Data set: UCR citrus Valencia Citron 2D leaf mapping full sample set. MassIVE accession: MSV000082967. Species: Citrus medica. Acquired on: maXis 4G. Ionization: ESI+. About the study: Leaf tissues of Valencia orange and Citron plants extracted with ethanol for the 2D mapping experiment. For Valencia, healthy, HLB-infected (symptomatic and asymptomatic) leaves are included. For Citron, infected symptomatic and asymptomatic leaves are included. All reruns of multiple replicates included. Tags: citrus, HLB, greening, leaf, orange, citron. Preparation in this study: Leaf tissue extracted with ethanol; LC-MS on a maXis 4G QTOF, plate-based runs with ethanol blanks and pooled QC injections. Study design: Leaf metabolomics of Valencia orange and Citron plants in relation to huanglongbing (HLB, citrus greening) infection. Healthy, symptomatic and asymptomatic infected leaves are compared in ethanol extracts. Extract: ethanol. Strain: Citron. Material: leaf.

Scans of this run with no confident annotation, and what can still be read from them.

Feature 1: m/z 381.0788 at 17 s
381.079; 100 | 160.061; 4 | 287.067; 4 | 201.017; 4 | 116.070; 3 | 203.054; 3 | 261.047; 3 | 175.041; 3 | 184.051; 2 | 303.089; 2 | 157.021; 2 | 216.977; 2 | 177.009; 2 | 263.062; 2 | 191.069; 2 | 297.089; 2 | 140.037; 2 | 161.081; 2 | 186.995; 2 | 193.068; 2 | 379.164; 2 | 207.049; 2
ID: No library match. Tentative formulas, best first: C13H21N2O7S2+ (score 0.12, explains 96%). Neutral losses: C6H12O6 to 201.017.

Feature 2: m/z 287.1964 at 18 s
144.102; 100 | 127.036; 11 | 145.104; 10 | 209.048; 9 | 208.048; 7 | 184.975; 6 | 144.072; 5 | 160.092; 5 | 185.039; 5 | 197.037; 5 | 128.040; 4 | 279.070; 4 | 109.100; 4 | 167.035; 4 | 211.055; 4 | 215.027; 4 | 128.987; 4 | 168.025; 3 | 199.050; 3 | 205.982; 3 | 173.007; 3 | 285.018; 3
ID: Tentative composition C14H27N2O4+. (p = 0.57).
Peaks: 109.100 C8H13+; 144.102 C7H14NO2+

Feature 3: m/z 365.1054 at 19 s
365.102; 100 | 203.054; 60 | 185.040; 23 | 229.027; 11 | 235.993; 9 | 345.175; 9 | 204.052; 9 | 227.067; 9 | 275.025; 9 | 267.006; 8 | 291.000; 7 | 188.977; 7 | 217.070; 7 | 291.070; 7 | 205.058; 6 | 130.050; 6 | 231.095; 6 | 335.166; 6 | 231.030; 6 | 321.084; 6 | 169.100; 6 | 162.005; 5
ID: Ion formula C12H22NaO11+; adduct and structure open.

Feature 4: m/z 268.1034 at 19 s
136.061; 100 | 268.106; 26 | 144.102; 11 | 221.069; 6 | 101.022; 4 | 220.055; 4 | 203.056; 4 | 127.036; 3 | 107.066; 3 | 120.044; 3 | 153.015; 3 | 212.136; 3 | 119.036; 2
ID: Ion C10H14N5O4+, likely [M+H]+ of C10H13N5O4; structure open. Likely class: Purine nucleosides. (p = 0.70).
Peaks: 136.061 C5H6N5+; 144.102 C7H14NO2+; 268.106 precursor
Possible structures for C10H13N5O4 [M+H]+ (probability): 0.16 Adenosine, Nc1ncnc2c1ncn2C1OC(CO)C(O)C1O; 0.84 something else

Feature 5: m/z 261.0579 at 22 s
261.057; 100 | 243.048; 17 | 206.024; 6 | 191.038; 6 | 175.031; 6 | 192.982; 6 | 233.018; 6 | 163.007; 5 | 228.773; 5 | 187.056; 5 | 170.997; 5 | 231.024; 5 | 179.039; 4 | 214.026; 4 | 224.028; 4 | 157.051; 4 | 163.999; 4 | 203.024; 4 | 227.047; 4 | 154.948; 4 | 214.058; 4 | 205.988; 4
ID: Tentative composition C8H14NaO8+. A better scan would help confirm this.

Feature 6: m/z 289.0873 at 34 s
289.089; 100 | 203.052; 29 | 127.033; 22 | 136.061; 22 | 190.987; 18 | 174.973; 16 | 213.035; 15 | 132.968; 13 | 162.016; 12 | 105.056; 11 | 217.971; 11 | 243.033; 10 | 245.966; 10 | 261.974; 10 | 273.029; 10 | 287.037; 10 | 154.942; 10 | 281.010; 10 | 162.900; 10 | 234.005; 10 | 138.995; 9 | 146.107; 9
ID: Tentative composition C10H18NaO8+. A better scan would help confirm this.

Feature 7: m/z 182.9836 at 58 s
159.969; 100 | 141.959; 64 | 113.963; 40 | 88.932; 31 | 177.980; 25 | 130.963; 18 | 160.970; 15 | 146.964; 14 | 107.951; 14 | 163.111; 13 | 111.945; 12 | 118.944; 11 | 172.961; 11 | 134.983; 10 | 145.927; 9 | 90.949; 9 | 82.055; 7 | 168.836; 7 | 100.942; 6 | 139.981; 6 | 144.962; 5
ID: Reads as inorganic or metal-containing ion. (p = 0.80)

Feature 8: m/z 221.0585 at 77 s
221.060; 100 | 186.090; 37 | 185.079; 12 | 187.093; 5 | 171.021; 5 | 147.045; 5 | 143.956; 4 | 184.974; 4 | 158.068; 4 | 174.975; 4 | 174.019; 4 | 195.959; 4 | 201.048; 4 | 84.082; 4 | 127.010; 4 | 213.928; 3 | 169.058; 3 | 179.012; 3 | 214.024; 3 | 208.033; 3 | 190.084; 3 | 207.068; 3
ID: Ion C10H10ClN4+, likely [M+H]+ of C10H9ClN4; structure open.
